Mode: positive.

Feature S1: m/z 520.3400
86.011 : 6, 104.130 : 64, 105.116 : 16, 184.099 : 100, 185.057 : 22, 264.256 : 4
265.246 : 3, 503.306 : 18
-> Ion formula C26H51NO7P+; adduct and structure open. This scan alone may not settle the call. Some main peaks are unassigned, so the spectrum may be mixed. It comes off at 23.3 min.

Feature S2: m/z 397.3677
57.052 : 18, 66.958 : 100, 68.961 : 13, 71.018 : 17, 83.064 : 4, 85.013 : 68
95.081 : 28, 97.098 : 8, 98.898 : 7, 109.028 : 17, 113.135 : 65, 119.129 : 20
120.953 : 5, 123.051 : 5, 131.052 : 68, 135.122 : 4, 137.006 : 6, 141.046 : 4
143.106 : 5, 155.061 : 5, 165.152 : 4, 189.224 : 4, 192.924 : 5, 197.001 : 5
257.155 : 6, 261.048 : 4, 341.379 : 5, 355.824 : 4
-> No confident formula. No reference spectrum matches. It comes off at 23.4 min.

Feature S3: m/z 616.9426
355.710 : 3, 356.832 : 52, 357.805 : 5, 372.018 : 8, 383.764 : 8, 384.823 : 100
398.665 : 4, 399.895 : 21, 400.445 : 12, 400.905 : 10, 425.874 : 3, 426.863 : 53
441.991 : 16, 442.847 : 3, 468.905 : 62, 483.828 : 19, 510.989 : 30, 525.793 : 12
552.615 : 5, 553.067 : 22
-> Likely inorganic or metal-containing ion. It comes off at 23.4 min.

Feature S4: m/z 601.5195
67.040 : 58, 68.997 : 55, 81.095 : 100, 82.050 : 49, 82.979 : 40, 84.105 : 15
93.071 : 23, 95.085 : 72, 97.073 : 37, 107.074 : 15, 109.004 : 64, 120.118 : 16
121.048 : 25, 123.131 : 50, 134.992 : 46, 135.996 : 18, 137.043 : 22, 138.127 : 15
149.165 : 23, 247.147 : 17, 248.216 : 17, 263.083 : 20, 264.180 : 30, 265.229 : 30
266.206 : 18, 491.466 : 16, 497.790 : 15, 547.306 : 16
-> Tentative composition C39H69O4+. Some main peaks are unassigned, so the spectrum may be mixed. It comes off at 23.4 min.

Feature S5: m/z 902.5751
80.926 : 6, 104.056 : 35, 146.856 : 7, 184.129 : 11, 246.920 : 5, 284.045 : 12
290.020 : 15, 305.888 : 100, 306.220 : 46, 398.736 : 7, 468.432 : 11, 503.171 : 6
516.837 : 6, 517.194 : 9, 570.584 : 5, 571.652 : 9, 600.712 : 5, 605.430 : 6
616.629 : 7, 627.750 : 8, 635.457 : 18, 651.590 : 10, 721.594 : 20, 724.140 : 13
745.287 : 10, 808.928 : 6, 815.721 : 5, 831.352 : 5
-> Tentative composition C47H85NO13P+. This scan alone may not settle the call. Some main peaks are unassigned, so the spectrum may be mixed. It comes off at 23.4 min.

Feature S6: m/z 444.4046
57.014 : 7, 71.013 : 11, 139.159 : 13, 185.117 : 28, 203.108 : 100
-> Ion formula C26H54NO4+; adduct and structure open. This scan alone may not settle the call. It comes off at 23.4 min.

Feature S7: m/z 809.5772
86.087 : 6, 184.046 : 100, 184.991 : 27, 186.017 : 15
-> Tentative composition C45H82N2O8P+. Another ion of the same compound would help confirm this. It comes off at 23.4 min.

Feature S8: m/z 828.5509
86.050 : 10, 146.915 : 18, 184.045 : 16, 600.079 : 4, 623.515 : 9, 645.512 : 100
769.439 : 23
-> Tentatively the lipid PC 38:6 (C46H80NO8P, [M+Na]+). This scan alone may not settle the call. It comes off at 23.4 min.

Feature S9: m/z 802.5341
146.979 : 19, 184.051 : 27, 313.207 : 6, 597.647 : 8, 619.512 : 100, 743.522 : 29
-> Tentative composition C44H78NNaO8P+. This scan alone may not settle the call. It comes off at 23.4 min.

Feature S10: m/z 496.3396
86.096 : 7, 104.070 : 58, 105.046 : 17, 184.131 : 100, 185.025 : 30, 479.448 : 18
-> Ion formula C24H51NO7P+; adduct and structure open. This scan alone may not settle the call. Some main peaks are unassigned, so the spectrum may be mixed. It comes off at 23.4 min.

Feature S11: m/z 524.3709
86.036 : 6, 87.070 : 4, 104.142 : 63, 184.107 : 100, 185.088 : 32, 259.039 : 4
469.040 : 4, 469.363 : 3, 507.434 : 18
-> Tentative composition C26H55NO7P+. This scan alone may not settle the call. Some main peaks are unassigned, so the spectrum may be mixed. It comes off at 23.4 min.

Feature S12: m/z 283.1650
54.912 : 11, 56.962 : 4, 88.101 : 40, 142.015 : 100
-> Tentative composition C14H23N2O4+. This scan alone may not settle the call. It comes off at 23.4 min.

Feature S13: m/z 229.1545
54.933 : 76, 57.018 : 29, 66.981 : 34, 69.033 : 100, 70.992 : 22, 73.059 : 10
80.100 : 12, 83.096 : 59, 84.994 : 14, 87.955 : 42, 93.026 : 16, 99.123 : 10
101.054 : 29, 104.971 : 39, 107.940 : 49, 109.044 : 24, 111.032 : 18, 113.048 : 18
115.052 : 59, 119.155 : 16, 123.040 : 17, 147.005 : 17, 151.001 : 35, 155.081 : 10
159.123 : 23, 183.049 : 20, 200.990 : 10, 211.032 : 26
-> Tentative composition C11H21N2O3+. This scan alone may not settle the call. It comes off at 23.4 min.

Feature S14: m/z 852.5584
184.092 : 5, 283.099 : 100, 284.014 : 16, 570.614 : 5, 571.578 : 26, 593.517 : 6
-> Tentative composition C43H83NO13P+. This scan alone may not settle the call. It comes off at 23.4 min.
Fragment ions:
571.578 = C40H75O+
283.099 = C20H13NO+•

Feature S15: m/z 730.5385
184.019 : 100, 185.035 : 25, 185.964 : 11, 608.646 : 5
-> Ion formula C40H77NO8P+; adduct and structure open. This scan alone may not settle the call. Some main peaks are unassigned, so the spectrum may be mixed. It comes off at 23.4 min.

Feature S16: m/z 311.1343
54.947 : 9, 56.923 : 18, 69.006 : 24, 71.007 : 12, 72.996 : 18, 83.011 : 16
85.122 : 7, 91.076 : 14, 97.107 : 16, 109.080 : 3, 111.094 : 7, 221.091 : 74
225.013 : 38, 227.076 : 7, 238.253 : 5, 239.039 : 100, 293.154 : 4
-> Likely siloxane background ion. This scan alone may not settle the call. It comes off at 23.4 min.

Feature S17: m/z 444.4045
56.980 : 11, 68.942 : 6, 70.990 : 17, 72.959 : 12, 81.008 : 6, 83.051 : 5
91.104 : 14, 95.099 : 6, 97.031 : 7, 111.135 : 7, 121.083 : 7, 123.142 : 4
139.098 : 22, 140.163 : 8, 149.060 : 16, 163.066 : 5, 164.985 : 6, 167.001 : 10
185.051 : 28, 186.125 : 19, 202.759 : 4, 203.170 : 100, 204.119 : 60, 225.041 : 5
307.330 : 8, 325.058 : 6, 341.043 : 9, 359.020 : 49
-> Tentative composition C26H54NO4+. Some main peaks are unassigned, so the spectrum may be mixed. It comes off at 23.4 min.

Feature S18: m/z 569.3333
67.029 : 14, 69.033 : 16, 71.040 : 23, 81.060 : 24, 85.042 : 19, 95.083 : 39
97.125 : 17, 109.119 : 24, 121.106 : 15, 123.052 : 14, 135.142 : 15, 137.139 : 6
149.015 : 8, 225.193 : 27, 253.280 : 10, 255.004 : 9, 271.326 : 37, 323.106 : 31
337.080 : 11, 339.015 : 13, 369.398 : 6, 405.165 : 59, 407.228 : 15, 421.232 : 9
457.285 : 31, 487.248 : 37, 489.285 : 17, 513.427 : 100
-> No confident formula. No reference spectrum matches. It comes off at 23.4 min.

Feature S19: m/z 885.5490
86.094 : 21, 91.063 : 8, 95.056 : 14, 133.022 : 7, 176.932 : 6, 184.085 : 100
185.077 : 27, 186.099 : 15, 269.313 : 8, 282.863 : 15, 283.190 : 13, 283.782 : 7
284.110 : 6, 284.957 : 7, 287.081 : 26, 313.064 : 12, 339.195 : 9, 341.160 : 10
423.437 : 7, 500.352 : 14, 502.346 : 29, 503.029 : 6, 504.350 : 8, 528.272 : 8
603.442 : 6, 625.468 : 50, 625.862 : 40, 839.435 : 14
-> Tentative composition C47H82O13P+. Another ion of the same compound would help confirm this. It comes off at 23.4 min.

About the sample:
Source: Homo sapiens
Mass spectrometer: Orbitrap Eclipse
Run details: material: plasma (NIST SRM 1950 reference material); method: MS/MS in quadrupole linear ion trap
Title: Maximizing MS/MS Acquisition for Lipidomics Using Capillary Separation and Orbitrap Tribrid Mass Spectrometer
Tags: lipidomics, nanoLC, tribrid instrument
Repository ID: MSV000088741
